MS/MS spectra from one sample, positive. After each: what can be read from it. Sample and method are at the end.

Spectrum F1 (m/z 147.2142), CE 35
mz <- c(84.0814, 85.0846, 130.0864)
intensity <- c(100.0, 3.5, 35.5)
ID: Not annotated. The spectrum may be mixed. RT 16.2 min.

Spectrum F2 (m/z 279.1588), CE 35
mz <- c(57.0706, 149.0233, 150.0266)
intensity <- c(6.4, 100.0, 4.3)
ann <- c("C4H9+", "C8H5O3+ (C8H18O lost)", NA)
ID: C16H23O4+; most likely C16H22O4 as [M+H]+. No structure assigned. Confidence 1.00. RT 16.2 min.
Ranked candidates for C16H22O4 [M+H]+: Dibutyl phthalate, CCCCOC(=O)c1ccccc1C(=O)OCCCC (30%); Diisobutyl phthalate, CC(C)COC(=O)c1ccccc1C(=O)OCC(C)C (11%); not listed (59%)

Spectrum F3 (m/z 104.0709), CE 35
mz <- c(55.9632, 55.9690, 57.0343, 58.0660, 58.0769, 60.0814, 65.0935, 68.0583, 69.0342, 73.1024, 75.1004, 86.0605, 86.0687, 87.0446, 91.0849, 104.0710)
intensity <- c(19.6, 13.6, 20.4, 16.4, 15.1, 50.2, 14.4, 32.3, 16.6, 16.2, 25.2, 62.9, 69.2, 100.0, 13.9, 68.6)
ann <- c(NA, NA, "C3H5O+ (CH5NO lost)", "C3H8N+ (CH2O2 lost)", NA, "C3H10N+ (CO2 lost)", NA, NA, "C4H5O+ (H2O + NH3 lost)", NA, NA, "C4H8NO+ (H2O lost)", NA, "C4H7O2+ (NH3 lost)", NA, "C4H10NO2+ precursor")
ID: Likely 3-aminoisobutanoic acid, CC(CN)C(=O)O (C4H9NO2, [M+H]+). Confidence 0.86. RT 16.2 min.
Ranked candidates for C4H9NO2 [M+H]+: 3-aminoisobutanoic acid, CC(CN)C(=O)O (86%); not listed (14%)

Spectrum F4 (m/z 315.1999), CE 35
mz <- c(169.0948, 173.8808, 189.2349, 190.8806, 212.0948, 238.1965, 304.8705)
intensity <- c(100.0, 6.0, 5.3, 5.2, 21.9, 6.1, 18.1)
ann <- c("C6H14N2NaO2+ (C6H14N2O2 lost)", NA, NA, NA, NA, NA, NA)
ID: Tentative composition C12H28N4NaO4+. A better scan would help confirm this. Confidence 0.69. RT 16.2 min.

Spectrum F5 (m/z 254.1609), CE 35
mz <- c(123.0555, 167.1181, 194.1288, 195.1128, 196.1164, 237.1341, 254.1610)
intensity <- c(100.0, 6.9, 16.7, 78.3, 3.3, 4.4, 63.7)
ann <- c("C6H7N2O+ (C5H13N3O lost)", "C9H15N2O+ (C2H5N3O lost)", "C10H16N3O+ (CH4N2O lost)", "C10H15N2O2+ (CH5N3 lost)", NA, NA, "C11H20N5O2+ precursor")
ID: Tentatively Verpacamide A, NC(N)=NCCCC1NC(=O)C2CCCN2C1=O or a related isomer (C11H19N5O2, [M+H]+). Confidence 0.56. RT 16.2 min.
Ranked candidates for C11H19N5O2 [M+H]+: Verpacamide A, NC(N)=NCCCC1NC(=O)C2CCCN2C1=O (56%); not listed (44%)

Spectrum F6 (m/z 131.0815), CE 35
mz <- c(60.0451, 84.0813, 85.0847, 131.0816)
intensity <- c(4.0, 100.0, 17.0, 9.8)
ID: C5H11N2O2+; most likely C5H10N2O2 as [M+H]+. No structure assigned. RT 16.2 min.

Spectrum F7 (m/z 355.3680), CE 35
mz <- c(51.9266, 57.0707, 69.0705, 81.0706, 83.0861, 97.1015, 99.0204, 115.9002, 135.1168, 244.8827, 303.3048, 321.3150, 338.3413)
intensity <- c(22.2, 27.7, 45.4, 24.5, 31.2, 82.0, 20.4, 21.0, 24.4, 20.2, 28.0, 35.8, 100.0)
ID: Composition C22H47N2O+; not identified further. RT 16.2 min.

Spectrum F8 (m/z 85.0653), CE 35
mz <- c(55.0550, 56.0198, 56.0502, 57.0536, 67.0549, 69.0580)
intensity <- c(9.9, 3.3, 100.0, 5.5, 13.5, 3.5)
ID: Small ions: 67.0549 C5H7+. The spectrum may be mixed. RT 16.2 min.

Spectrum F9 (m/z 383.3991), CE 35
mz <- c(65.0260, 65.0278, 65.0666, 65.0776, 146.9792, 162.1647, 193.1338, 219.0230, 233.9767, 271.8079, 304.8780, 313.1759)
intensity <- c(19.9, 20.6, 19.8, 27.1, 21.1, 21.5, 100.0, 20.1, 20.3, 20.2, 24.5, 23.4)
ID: Tentative formulas, best first: C24H51N2O+ (score 0.14, explains 24%). RT 16.3 min.

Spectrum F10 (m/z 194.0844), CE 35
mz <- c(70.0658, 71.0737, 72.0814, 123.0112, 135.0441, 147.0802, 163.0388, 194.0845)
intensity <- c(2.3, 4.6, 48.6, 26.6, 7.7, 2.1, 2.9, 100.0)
ann <- c("C4H8N+ (C3H8O3S lost)", NA, "C4H10N+ (C3H6O3S lost)", "C3H7O3S+ (C4H9N lost)", NA, NA, NA, "C7H16NO3S+ precursor")
ID: Tentatively 3-[2-hydroxypropyl(methyl)amino]propane-1-sulfonic acid, CC(O)CN(C)CCCS(=O)(=O)O or a related isomer (C7H17NO4S, [M+H-H2O]+). Confidence 0.50. RT 16.3 min.
Ranked candidates for C7H17NO4S [M+H-H2O]+: 3-[2-hydroxypropyl(methyl)amino]propane-1-sulfonic acid, CC(O)CN(C)CCCS(=O)(=O)O (27%); C[N+](C)(CCO)CCCS(=O)(=O)[O-] (3%); not listed (70%)

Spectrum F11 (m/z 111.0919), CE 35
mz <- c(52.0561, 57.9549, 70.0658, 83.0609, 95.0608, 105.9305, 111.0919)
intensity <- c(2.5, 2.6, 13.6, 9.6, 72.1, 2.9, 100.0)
ann <- c(NA, NA, "C4H8N+ (C2H3N lost)", "C4H7N2+ (C2H4 lost)", "C5H7N2+ (CH4 lost)", NA, "C6H11N2+ precursor")
ID: Composition C6H11N2+; not identified further. A better scan would help confirm this. Confidence 0.97. RT 16.3 min.

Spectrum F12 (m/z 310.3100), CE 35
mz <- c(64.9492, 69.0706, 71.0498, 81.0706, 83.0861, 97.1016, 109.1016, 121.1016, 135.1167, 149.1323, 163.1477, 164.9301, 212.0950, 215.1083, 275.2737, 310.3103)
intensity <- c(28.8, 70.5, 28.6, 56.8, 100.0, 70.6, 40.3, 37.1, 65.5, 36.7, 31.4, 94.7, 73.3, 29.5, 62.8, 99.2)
ann <- c(NA, "C5H9+", "C4H7O+", "C6H9+", "C6H11+", "C7H13+", "C8H13+", "C9H13+ (C11H27NO lost)", "C10H15+ (C10H25NO lost)", "C11H17+ (C9H23NO lost)", "C12H19+ (C8H21NO lost)", NA, NA, NA, "C20H35+ (H2O + NH3 lost)", "C20H40NO+ precursor")
ID: Tentative composition C20H40NO+. Confidence 0.85. RT 16.3 min.

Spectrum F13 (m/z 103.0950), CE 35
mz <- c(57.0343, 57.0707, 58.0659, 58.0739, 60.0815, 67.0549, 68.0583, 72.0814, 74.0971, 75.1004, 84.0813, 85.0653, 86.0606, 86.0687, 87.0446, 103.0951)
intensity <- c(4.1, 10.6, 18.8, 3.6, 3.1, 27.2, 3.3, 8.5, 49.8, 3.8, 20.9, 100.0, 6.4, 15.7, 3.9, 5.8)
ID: Unassigned. The spectrum may be mixed. RT 16.3 min.

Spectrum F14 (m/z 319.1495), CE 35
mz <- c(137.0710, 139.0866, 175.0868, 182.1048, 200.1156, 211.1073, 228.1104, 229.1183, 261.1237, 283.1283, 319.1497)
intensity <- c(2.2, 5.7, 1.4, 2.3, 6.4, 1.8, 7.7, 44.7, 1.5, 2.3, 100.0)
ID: Precursor loses C6H12O6 to 139.0866. Tentative formulas, best first: C13H23N2O7+ (score 0.53, explains 61%). If right, neutral C13H22N2O7, [M+H]+. Under C13H23N2O7+: fragments: 229.1183 C10H17N2O4+, 211.1073 C10H15N2O3+, 139.0866 C7H11N2O+, 137.0710 C7H9N2O+. RT 16.3 min.

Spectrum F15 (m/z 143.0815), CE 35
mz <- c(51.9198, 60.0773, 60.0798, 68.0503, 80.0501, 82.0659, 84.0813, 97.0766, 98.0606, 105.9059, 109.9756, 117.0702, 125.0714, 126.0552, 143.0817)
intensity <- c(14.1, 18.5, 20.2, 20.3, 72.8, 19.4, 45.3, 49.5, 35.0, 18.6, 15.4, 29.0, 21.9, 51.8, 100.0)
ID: Precursor loses NH3 to 126.0552, H2O to 125.0714, CH3NO to 98.0606, CH2O2 to 97.0766. Tentative formulas, best first: C6H11N2O2+ (score 0.95, explains 59%). Under C6H11N2O2+: fragment formulas: 126.0552 C6H8NO2+, 125.0714 C6H9N2O+, 98.0606 C5H8NO+, 97.0766 C5H9N2+, 84.0813 C5H10N+, 82.0659 C5H8N+, 80.0501 C5H6N+, 68.0503 C4H6N+. RT 16.3 min.

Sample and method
Organism: Bacteroides thetaiotaomicron
Mass spectrometer: Thermo Q-Exactive HF
Preparation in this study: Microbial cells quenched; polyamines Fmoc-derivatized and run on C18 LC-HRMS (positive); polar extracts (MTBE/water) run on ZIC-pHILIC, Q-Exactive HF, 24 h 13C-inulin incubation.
This injection: strain: ATCC 29148; time: 24 h; treatment: 13C-labelled inulin tracer; method: HILIC-HRMS; material: microbial cells
Project: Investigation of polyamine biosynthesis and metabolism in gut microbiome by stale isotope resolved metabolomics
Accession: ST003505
